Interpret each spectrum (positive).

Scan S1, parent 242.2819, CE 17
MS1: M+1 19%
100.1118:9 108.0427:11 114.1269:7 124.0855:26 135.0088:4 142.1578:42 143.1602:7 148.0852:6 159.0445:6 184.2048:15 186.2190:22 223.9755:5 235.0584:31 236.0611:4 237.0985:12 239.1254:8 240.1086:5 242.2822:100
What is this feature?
Mass differences fit C4H8 to 186.2190. Best ion formula, uncertain: C16H36N+. Elutes at 19.2 min.

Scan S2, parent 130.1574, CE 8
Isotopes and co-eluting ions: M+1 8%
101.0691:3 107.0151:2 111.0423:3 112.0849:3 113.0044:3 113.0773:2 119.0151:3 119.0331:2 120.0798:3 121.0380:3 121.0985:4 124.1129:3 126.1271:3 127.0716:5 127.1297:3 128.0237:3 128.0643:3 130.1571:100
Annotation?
No confident formula. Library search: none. Elutes at 19.6 min.

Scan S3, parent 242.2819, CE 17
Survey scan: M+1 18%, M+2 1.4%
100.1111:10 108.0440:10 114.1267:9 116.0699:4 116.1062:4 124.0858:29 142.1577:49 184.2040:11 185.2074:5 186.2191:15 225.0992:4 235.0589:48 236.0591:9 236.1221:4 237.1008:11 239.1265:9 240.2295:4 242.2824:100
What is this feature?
Mass differences fit C4H8 to 186.2191. Best ion formula, uncertain: C16H36N+. Elutes at 19.8 min.

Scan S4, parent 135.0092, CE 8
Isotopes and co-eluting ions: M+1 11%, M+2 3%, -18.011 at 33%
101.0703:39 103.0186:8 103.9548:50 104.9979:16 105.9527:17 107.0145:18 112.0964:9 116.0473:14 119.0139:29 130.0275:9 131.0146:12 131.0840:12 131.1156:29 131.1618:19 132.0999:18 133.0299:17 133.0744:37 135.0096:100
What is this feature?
Mass differences fit CO to 107.0145, CH2O to 104.9979. No confident formula. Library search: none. Elutes at 19.1 min.

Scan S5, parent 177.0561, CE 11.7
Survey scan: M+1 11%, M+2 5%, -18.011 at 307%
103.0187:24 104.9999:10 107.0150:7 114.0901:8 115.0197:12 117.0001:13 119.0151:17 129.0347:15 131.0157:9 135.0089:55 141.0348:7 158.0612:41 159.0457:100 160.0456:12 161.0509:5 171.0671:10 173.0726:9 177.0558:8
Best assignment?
Reads as aluminium adduct ion (AlC5H12NO4+). A better scan would help confirm this. Elutes at 19.4 min.

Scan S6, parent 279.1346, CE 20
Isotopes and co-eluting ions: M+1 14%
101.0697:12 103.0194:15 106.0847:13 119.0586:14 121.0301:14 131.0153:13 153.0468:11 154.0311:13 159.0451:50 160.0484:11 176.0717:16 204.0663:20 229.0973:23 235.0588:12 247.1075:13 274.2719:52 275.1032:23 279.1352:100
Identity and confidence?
Mass differences fit CH4O to 247.1075. By mass alone: 119.0586 C7H7N2+, 106.0847 C4H12NO2+, 101.0697 C4H9N2O+. No confident formula. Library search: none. Elutes at 19.7 min.

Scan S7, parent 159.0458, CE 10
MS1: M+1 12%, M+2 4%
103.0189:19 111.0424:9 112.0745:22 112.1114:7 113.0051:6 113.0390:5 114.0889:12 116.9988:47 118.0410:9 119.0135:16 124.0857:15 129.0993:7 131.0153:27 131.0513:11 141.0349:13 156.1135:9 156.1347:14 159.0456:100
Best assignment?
Mass differences fit H2O to 141.0349, CO to 131.0513, C2H4 to 131.0153, C3H6 to 116.9988. No confident formula. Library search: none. Elutes at 19.2 min.

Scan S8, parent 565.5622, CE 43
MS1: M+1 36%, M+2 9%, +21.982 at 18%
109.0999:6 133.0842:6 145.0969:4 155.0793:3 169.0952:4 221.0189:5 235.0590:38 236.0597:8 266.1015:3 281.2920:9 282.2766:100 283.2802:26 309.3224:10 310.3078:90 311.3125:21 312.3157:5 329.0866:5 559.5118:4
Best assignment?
[M+H]+ of C36H72N2O2; a weak lead is N-[2-(hexadecanoylamino)ethyl]octadecanamide, CCCCCCCCCCCCCCCCCC(=O)NCCNC(=O)CCCCCCCCCCCCCCC or something close to it. Class: Fatty Acyls. Elutes at 19.3 min.
Candidates for C36H72N2O2 [M+H]+, with the chance of each: N-[2-(hexadecanoylamino)ethyl]octadecanamide, CCCCCCCCCCCCCCCCCC(=O)NCCNC(=O)CCCCCCCCCCCCCCC, p=65% | none of these, p=35%

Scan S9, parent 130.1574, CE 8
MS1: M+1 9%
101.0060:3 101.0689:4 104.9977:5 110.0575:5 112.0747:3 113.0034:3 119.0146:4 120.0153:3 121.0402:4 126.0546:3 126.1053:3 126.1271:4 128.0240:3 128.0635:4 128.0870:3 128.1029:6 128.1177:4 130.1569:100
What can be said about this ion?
No confident formula. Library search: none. Elutes at 19.2 min.

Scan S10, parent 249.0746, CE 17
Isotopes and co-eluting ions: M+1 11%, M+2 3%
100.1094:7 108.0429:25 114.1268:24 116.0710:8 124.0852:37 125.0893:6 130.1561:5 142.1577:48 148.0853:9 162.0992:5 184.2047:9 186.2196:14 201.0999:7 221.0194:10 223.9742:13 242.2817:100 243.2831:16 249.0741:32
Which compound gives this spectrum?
By mass alone: 124.0852 C6H10N3+. No confident formula. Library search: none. Elutes at 19.2 min.

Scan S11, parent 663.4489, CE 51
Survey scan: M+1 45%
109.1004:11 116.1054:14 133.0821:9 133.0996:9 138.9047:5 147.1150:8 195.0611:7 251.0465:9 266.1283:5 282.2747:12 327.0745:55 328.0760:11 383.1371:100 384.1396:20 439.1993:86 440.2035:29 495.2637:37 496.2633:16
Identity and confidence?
[M+H]+ of C42H63O4P; probably Tris(2,4-di-tert-butylphenyl)phosphate, CC(C)(C)c1ccc(OP(=O)(Oc2ccc(C(C)(C)C)cc2C(C)(C)C)Oc2ccc(C(C)(C)C)cc2C(C)(C)C)c(C(C)(C)C)c1 or a near isomer. Elutes at 18.9 min.
Candidates for C42H63O4P [M+H]+, with the chance of each: Tris(2,4-di-tert-butylphenyl)phosphate, CC(C)(C)c1ccc(OP(=O)(Oc2ccc(C(C)(C)C)cc2C(C)(C)C)Oc2ccc(C(C)(C)C)cc2C(C)(C)C)c(C(C)(C)C)c1, p=39% | none of these, p=61%

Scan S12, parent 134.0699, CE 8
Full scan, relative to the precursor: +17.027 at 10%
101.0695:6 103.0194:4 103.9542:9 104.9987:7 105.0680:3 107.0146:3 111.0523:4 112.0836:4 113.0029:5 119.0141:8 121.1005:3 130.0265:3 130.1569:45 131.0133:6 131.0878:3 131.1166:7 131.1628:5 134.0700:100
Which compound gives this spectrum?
No confident formula. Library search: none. Elutes at 19.1 min.

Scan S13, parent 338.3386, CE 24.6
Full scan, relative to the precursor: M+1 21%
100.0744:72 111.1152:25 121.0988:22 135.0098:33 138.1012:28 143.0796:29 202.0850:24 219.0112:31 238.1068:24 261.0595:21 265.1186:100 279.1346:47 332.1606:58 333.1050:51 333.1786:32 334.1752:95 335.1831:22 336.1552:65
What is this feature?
Best ion formula, uncertain: C22H44NO+. A better scan would help confirm this. Much of the strong signal is not assigned to this ion. Elutes at 18.8 min.

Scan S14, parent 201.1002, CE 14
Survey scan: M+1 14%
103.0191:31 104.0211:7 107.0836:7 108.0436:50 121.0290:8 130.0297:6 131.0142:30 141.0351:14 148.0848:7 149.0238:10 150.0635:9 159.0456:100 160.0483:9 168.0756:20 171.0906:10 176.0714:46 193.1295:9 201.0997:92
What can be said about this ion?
Best ion formula, uncertain: C12H13N2O+. This spectrum alone may not be enough to confirm it. Elutes at 19.3 min.

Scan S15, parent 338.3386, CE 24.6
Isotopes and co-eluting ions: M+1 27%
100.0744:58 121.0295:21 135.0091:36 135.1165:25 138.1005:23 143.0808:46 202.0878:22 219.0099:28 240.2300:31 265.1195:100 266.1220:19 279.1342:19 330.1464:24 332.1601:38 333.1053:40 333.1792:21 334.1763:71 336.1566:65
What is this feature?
Best ion formula, uncertain: C22H44NO+. A better scan would help confirm this. Much of the strong signal is not assigned to this ion. Elutes at 19.6 min.

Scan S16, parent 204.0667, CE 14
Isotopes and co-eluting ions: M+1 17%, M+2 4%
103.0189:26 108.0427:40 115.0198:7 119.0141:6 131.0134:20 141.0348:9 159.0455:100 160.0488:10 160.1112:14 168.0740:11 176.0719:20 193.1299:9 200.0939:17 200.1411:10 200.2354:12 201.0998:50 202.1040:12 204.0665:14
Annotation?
Mass differences fit CO to 176.0719, CH3NO to 159.0455. No confident formula. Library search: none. Elutes at 19.7 min.

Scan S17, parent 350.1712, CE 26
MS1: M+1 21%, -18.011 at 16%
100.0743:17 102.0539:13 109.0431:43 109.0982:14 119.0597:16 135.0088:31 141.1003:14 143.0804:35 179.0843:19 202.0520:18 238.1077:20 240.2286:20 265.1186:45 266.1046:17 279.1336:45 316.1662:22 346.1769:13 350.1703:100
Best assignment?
By mass alone: 143.0804 C6H11N2O2+, 119.0597 C7H7N2+, 102.0539 C4H8NO2+. Tentative formulas, best first: C14H28N3O5S+ (score 0.10, explains 83%). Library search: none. Elutes at 19.1 min.

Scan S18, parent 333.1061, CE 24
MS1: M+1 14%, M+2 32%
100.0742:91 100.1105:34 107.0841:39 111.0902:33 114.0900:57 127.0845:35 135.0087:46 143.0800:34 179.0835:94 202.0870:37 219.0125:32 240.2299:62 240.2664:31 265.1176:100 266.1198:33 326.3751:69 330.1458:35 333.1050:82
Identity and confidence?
By mass alone: 143.0800 C6H11N2O2+, 111.0902 C6H11N2+, 107.0841 C8H11+, 100.1105 C6H14N+. No confident formula. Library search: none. Elutes at 19.1 min.

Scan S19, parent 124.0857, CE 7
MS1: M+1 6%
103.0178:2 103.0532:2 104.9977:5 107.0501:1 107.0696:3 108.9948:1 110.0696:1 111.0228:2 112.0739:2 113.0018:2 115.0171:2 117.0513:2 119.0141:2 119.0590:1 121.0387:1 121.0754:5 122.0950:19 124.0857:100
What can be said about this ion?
By mass alone: 110.0696 C5H8N3+. No confident formula. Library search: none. Elutes at 19.2 min.

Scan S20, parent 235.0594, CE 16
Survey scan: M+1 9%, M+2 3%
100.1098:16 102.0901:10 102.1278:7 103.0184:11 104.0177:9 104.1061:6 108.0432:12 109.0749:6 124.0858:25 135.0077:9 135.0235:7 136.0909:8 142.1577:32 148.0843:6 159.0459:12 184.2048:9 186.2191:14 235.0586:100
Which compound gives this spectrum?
Mass differences fit C5H8O4 to 103.0184. No confident formula. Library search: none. Elutes at 19.3 min.

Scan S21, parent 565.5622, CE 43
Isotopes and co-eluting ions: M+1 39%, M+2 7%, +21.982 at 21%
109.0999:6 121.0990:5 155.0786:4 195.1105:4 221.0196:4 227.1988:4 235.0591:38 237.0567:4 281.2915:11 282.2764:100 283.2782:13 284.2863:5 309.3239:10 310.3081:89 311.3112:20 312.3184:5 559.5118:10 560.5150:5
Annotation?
[M+H]+ of C36H72N2O2; a weak lead is N-[2-(hexadecanoylamino)ethyl]octadecanamide, CCCCCCCCCCCCCCCCCC(=O)NCCNC(=O)CCCCCCCCCCCCCCC or something close to it. Class: Fatty Acyls. Elutes at 19.7 min.
Candidates for C36H72N2O2 [M+H]+, with the chance of each: N-[2-(hexadecanoylamino)ethyl]octadecanamide, CCCCCCCCCCCCCCCCCC(=O)NCCNC(=O)CCCCCCCCCCCCCCC, p=65% | none of these, p=35%

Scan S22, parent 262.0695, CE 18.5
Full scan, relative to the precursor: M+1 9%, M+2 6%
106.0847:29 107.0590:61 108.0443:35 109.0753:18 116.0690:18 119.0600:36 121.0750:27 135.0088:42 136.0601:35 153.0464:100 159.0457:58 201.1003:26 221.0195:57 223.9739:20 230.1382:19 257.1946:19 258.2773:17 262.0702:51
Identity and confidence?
By mass alone: 109.0753 C6H9N2+, 108.0443 C6H6NO+, 107.0590 C6H7N2+, 106.0847 C4H12NO2+. No confident formula. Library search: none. Elutes at 19.6 min.

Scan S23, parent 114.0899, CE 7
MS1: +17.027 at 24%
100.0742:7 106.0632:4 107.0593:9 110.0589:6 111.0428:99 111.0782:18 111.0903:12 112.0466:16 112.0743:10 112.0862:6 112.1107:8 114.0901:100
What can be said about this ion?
Best ion formula, uncertain: C6H12NO+. May be an in-source fragment. Elutes at 18.8 min.

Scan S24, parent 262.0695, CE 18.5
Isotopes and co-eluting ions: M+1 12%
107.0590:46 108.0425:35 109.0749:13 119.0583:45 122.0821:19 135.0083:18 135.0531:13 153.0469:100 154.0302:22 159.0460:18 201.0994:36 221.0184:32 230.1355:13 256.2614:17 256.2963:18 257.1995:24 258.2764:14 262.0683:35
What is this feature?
By mass alone: 109.0749 C6H9N2+, 107.0590 C6H7N2+. No confident formula. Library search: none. Elutes at 19.1 min.

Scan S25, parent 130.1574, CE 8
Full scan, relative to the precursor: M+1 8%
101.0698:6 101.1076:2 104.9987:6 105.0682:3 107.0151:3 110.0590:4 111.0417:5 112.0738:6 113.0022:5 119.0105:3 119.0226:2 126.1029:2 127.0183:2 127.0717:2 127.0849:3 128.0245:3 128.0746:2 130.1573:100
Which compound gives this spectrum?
No confident formula. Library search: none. Elutes at 18.8 min.

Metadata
Organism: Homo sapiens
Mass spectrometer: Agilent 6550 QTOF
This injection: method: HILIC positive mode; material: follicular fluid; clinical group: unexplained infertility; fertility status: UI; sample source: Follicular fluid
Title: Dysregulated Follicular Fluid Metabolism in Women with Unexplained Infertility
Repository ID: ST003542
